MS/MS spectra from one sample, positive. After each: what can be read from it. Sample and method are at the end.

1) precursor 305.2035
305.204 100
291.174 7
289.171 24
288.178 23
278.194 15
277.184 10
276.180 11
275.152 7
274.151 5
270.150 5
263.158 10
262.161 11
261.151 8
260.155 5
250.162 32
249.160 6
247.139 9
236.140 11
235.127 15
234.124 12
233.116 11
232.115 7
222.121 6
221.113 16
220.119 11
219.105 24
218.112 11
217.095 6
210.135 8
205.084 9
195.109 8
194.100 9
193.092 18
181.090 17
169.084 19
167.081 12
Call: Tentative composition C21H25N2+. tR 103 s.

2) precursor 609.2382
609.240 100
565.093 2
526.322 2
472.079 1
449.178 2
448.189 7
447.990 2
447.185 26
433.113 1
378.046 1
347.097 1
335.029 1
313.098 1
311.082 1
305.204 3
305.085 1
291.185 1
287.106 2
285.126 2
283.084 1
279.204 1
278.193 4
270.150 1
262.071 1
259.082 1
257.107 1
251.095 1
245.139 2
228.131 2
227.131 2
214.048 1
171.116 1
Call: Neutral losses: C6H10O5 to 447.185. No confident formula. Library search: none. tR 110 s.

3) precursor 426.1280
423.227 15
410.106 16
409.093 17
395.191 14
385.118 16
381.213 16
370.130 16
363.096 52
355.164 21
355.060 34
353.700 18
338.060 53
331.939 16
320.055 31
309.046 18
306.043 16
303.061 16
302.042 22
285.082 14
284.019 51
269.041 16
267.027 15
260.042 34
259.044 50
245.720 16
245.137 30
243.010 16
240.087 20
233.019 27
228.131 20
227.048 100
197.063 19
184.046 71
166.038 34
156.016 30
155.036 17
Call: No confident formula. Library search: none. tR 121 s.

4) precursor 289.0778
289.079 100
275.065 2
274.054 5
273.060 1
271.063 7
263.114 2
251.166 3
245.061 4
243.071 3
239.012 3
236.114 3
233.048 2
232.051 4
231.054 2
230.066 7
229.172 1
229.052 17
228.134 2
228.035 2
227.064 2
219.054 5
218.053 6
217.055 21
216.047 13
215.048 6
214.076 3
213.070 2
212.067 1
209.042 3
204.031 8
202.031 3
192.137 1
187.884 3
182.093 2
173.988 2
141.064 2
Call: Neutral losses: CH2O2 to 243.071. No confident formula. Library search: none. tR 124 s.

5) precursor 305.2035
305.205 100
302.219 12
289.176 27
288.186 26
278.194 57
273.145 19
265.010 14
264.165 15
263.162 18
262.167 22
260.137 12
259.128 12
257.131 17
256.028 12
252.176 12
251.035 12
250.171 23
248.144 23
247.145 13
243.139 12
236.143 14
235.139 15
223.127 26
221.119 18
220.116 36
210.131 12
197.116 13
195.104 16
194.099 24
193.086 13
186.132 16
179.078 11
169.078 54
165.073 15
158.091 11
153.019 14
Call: Formula candidates: C18H29N2S+ 0.11. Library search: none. tR 150 s.

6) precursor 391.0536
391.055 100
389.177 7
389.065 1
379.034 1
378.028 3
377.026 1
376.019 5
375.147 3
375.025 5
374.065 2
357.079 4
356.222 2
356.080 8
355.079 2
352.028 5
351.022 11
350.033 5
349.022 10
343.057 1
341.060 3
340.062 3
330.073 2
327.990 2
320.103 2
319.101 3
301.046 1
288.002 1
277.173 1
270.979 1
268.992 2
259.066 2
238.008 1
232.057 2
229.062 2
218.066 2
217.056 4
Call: Tentative composition C18H14Cl2FN4O+. This scan alone may not settle the call. tR 165 s.

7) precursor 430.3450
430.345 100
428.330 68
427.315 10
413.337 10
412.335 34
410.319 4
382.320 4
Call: Neutral losses: H2O to 412.335. Formula candidates: C26H44N3O2+ 0.85. Top candidate: [M+H]+ of C26H43N3O2. If C26H44N3O2+: fragment formulas: 412.335 C26H42N3O+, 382.320 C25H40N3+. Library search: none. tR 176 s.

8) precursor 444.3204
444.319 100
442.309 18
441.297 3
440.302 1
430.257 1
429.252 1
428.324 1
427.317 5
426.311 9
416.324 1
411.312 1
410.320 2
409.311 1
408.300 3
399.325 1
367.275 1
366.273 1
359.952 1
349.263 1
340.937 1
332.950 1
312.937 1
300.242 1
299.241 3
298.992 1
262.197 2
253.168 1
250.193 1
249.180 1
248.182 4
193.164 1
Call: Neutral losses: 2 H2O to 408.300. Formula candidates: C26H42N3O3+ 0.14. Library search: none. tR 177 s.

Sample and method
Mass spectrometer: microQTOF
Run type: standard
Method: microQTOF
Material: Bauerine C
Dataset: Freshwater Cyanobacteria Standards University of Hawaii at Manoa
MassIVE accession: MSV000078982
